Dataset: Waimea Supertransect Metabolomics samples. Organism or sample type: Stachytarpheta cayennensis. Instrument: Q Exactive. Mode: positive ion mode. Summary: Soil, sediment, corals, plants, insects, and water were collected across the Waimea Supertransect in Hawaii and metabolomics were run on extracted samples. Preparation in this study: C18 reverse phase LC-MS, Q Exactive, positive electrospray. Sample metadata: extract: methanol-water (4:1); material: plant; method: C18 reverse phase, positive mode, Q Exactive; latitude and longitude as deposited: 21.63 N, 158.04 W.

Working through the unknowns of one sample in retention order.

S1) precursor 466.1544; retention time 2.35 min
Intense [>25%]: [137.0233 [C7H5O3+], 155.0338 [C7H7O4+]]
Moderate [5-25%]: [85.0289 [C4H5O2+], 97.0288 [C5H5O2+], 115.0392 [C5H7O3+], 145.0493 [C6H9O4+], 398.0826]
Faint [<5%]: [127.0391 [C6H7O3+], 133.0500]
Interpretation: Tentatively O=C(O)c1ccc(OC2OC(COC3OCC(O)C(O)C3O)C(O)C(O)C2O)c(O)c1 or a related isomer (C18H24O13, [M+NH4]+).

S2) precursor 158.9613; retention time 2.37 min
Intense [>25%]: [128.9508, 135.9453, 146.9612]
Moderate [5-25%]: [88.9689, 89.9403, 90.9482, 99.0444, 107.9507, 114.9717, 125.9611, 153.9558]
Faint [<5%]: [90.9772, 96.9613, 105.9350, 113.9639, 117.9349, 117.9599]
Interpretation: Reads as inorganic or metal-containing ion.

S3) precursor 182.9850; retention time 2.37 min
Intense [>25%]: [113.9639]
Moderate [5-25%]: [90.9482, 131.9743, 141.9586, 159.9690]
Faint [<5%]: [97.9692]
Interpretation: Reads as inorganic or metal-containing ion.

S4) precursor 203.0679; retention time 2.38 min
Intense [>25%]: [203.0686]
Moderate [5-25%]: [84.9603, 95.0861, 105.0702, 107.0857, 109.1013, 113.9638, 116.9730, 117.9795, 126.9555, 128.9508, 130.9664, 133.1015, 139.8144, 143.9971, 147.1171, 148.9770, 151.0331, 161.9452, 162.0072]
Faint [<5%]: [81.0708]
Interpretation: Composition C10H12NaO3+; not identified further. A better scan would help confirm this.

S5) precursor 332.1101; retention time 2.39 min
Intense [>25%]: [248.1278 [C14H18NO3+ (CHNaO3 lost)], 252.0992 [C14H15NNaO2+ (CH4O4 lost)], 270.1099 [C14H17NNaO3+ (CH2O3 lost)]]
Moderate [5-25%]: [230.1173 [C14H16NO2+ (CH3NaO4 lost)], 244.0948 [C12H15NNaO3+ (C3H4O3 lost)], 288.0840 [C13H15NNaO5+ (C2H4O lost)], 332.1104 [C15H19NNaO6+ (precursor)]]
Faint [<5%]: [165.0781, 226.0846, 238.0841, 286.0743]
Interpretation: Tentative composition C15H19NNaO6+.

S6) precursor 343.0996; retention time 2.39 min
Intense [>25%]: [209.0418 [C8H10NaO5+ (C5H10O4 lost)], 311.0737 [C12H16NaO8+ (CH4O lost)], 343.0996 [C13H20NaO9+ (precursor)]]
Moderate [5-25%]: [265.0677]
Faint [<5%]: [85.0286, 86.0966, 116.0704, 155.1192, 181.0500, 200.1389, 203.0315, 251.0536 [C10H12NaO6+ (C3H8O3 lost)], 283.0794]
Interpretation: C13H20NaO9+; most likely C13H20O9 as [M+Na]+. No structure assigned.
Ranked candidates for C13H20O9 [M+Na]+: COC1OC(CO)C(OC(C)=O)C(OC(C)=O)C1OC(C)=O: 7%; COC1OC(COC(C)=O)C(O)C(OC(C)=O)C1OC(C)=O: 5%; COC1(C(C)=O)OC(CO)C(O)C(O)C1(OC(C)=O)C(C)=O: 4%; something else: 84%

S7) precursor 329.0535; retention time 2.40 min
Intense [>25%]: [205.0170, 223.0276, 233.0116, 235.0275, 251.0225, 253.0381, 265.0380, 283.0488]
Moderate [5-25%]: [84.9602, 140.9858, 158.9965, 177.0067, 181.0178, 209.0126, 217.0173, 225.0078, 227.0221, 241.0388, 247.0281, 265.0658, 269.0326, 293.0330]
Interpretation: Candidate ion formulas, none certain: C13H14ClN2O6+ 0.77. If right, neutral C13H13ClN2O6, [M+H]+. If C13H14ClN2O6+: main product ions: 293.0330 C13H10ClN2O4+, 283.0488 C12H12ClN2O4+, 269.0326 C11H10ClN2O4+, 265.0380 C12H10ClN2O3+, 253.0381 C11H10ClN2O3+, 251.0225 C11H8ClN2O3+, 247.0281 C12H8ClN2O2+, 241.0388 C10H10ClN2O3+, 235.0275 C11H8ClN2O2+, 233.0116 C11H6ClN2O2+, 227.0221 C9H8ClN2O3+, 223.0276 C10H8ClN2O2+, 217.0173 C11H6ClN2O+, 209.0126 C9H6ClN2O2+, 205.0170 C10H6ClN2O+, 177.0067 C5H6ClN2O3+, 158.9965 C5H4ClN2O2+, 140.9858 C5H2ClN2O+. Precursor loses 2 H2O to 293.0330, CH2O2 to 283.0488, C2H4O2 to 269.0326, CH2O2 + H2O to 265.0380.

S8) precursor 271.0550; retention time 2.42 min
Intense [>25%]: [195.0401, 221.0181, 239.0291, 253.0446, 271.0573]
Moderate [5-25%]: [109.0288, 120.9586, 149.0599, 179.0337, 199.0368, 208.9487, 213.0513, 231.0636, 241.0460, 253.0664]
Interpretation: Precursor loses H2O to 253.0446, CH2O to 241.0460, CH4O to 239.0291. Fragments with one fitting formula: 109.0288 C6H5O2+.
